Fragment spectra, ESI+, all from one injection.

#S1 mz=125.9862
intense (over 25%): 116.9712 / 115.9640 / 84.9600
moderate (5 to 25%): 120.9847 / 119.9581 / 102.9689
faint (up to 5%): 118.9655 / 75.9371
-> Likely inorganic or metal-containing ion. It comes off at 615 s.

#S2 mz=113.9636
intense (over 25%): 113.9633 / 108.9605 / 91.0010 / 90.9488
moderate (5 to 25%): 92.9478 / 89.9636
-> Likely inorganic or metal-containing ion. It comes off at 619 s.

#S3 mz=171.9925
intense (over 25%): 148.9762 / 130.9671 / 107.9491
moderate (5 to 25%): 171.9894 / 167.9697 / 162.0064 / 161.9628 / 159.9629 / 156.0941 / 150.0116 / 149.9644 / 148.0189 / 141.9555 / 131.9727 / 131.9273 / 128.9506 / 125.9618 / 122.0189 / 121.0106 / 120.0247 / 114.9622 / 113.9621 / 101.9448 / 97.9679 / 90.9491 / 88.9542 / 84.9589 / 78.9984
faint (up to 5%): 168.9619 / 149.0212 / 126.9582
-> Likely inorganic or metal-containing ion. It comes off at 627 s.

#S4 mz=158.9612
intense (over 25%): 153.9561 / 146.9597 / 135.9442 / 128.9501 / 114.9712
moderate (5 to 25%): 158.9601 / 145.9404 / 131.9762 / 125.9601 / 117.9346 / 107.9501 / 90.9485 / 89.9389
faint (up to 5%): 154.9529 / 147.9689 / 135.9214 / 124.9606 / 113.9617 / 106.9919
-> Likely inorganic or metal-containing ion. It comes off at 622 s.

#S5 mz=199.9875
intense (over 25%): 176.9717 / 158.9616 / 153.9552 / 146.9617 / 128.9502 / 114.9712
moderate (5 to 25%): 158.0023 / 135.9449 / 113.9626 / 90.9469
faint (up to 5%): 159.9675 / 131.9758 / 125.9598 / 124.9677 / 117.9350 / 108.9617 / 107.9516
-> Likely inorganic or metal-containing ion. It comes off at 621 s.

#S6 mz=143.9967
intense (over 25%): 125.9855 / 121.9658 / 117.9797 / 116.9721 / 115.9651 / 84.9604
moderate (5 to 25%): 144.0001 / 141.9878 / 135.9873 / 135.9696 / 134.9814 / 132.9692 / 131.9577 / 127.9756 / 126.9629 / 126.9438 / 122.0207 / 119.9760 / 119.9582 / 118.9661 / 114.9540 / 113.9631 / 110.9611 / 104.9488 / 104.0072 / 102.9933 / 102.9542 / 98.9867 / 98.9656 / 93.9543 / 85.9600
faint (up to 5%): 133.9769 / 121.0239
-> Likely inorganic or metal-containing ion. It comes off at 616 s.

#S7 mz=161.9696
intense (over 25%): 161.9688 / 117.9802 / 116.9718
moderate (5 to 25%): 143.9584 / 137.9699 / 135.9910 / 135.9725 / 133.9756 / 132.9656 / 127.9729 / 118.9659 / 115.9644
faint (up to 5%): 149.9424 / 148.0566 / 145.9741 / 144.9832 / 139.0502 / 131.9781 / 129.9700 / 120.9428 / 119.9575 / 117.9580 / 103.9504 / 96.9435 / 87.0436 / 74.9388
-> Likely inorganic or metal-containing ion. It comes off at 614 s.

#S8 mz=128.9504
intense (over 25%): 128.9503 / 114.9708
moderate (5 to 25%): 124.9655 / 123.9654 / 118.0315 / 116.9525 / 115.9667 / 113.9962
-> Ion formula C2H3Cl2O2+; adduct and structure open. This scan alone may not settle the call. Some main peaks are unassigned, so the spectrum may be mixed. It comes off at 625 s.

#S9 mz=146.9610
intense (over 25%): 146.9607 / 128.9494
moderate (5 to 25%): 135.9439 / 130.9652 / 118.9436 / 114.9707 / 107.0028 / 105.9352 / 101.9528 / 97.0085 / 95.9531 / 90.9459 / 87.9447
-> Likely inorganic or metal-containing ion. It comes off at 627 s.

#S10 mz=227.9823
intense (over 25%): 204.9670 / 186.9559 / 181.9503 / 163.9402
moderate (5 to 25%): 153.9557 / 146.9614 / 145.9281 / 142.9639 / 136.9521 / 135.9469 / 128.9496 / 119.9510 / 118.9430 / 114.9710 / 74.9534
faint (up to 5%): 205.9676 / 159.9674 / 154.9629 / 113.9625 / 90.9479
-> Likely inorganic or metal-containing ion. It comes off at 625 s.

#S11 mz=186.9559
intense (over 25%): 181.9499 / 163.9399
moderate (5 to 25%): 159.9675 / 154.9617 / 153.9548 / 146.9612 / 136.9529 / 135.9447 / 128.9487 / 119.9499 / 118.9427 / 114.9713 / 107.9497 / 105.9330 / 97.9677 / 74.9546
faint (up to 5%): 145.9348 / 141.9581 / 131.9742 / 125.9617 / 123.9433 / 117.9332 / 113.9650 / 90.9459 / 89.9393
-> Likely inorganic or metal-containing ion. It comes off at 622 s.

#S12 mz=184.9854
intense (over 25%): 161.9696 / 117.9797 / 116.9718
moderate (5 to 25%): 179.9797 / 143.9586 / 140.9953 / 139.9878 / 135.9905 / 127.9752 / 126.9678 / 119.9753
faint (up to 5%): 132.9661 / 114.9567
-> Likely inorganic or metal-containing ion. It comes off at 615 s.

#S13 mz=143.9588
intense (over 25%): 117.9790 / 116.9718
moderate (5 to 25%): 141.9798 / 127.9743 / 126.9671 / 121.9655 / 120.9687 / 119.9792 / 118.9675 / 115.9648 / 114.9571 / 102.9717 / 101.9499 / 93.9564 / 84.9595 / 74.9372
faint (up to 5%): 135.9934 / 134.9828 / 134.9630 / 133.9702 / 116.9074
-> Likely inorganic or metal-containing ion. It comes off at 614 s.

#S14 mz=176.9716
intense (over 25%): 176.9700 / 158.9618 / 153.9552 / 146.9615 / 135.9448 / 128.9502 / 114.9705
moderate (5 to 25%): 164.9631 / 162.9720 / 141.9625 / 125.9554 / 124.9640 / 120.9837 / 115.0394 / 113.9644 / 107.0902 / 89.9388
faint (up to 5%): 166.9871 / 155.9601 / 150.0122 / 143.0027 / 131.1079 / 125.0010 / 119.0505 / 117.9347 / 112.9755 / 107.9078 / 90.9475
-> Likely inorganic or metal-containing ion. It comes off at 622 s.

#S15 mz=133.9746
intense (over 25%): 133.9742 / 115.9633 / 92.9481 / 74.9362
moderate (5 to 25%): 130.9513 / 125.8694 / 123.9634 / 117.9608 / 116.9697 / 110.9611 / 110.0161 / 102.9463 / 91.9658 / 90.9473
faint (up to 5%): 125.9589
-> Likely inorganic or metal-containing ion. It comes off at 614 s.

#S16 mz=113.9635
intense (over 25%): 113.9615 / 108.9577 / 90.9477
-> Reads as iron adduct ion (FeC2H4NO+). This scan alone may not settle the call. It comes off at 624 s.

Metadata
Organism: Homo sapiens
Acquired on: maXis
Preparation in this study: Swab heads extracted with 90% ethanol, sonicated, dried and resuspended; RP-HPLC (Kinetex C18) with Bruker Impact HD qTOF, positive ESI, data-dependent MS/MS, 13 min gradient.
Sample metadata: extract: 90% ethanol; material: feces (swab extract); method: RP C18 LC-MS/MS positive, maXis qTOF
Data set: AMG 500 antibiotics 09222016
Tags: Fecal, American Gut, antibiotic
